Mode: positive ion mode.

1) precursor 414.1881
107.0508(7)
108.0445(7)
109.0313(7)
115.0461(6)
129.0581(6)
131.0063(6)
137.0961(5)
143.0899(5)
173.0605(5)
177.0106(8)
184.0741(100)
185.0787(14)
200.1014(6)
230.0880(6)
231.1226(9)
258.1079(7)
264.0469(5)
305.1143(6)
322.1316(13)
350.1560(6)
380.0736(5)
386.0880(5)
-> By mass alone: 137.0961 C9H13O+, 108.0445 C6H6NO+. tR 2.6 min.

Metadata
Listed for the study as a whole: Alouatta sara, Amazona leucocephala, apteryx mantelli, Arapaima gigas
Instrument: maXis
Extract: methanol, 6x diluted
Method: Kinetex Polar C18, qTOF maXis, positive mode
Data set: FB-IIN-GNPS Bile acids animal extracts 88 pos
